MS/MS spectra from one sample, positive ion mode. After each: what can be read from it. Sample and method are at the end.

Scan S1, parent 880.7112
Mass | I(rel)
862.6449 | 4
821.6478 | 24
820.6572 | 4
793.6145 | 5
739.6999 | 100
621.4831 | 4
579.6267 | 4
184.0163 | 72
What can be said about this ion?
Ion formula probably C52H99NO7P+. This scan alone may not settle the call. tR 3646 s.

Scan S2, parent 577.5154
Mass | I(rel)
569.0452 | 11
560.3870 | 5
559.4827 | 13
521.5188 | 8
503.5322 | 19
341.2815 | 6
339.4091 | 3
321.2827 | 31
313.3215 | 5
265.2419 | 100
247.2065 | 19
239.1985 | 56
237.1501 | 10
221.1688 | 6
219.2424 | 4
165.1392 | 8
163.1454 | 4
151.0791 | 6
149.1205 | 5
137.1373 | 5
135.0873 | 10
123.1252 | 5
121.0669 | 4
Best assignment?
The ion is C37H69O4+. This scan alone may not settle the call. tR 3647 s.

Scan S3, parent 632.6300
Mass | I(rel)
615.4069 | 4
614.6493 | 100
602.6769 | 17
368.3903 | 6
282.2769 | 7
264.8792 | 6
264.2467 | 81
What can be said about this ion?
The ion is C42H82NO2+. This scan alone may not settle the call. Some main peaks are unassigned, so the spectrum may be mixed. tR 3635 s.

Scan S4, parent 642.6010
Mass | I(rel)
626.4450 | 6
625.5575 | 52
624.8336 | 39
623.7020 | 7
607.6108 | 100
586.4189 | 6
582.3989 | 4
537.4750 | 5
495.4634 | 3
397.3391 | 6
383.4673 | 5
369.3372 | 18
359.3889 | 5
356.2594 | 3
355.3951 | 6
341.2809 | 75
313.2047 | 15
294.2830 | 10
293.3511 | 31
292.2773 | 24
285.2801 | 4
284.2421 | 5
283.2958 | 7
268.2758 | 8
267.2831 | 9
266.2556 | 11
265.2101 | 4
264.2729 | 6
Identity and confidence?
Ion formula probably C39H80NO5+. tR 3617 s.

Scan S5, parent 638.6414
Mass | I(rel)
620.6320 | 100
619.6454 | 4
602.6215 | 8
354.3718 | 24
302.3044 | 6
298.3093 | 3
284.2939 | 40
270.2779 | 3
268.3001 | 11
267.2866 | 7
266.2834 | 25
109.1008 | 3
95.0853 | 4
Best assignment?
Likely the lipid Cer 41:0;O2 (C41H83NO3, [M+H]+). Confidence 0.81. tR 3641 s.
Peaks:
  620.6320 C41H82NO2+ loss of H2O
  602.6215 C41H80NO+ loss of 2 H2O
  354.3718 C23H48NO+
  302.3044 C18H40NO2+
  284.2939 C18H38NO+
  268.3001 C18H38N+
  266.2834 C18H36N+
  95.0853 C7H11+

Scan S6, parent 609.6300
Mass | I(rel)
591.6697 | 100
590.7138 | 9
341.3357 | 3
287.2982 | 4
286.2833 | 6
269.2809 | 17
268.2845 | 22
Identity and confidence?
Likely inorganic or metal-containing ion. This scan alone may not settle the call. Confidence 0.76. tR 3633 s.

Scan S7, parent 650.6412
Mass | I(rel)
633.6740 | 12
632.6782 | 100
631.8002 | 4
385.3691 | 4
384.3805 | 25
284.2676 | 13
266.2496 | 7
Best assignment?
Ion formula probably C42H84NO3+. tR 3636 s.

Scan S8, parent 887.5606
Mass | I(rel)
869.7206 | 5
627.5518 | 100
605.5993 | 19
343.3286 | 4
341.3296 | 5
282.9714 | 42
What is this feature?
Likely the lipid PI 38:4 (C47H83O13P, [M+H]+). This scan alone may not settle the call. Confidence 0.71. tR 3618 s.
Peaks:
  627.5518 C38H75O6+
  605.5993 C44H77+

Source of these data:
Sample origin: Homo sapiens
Mass spectrometer: LTQ Orbitrap Velos
Preparation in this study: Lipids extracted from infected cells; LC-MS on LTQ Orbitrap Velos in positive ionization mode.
This injection: treatment: mock infection; material: cells; time: 24 h post-infection; method: lipidomics, positive ionization, LTQ Orbitrap Velos; strain: 2B4; dose: MOI 5
Study: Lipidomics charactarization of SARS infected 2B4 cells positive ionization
Tags: proteomics
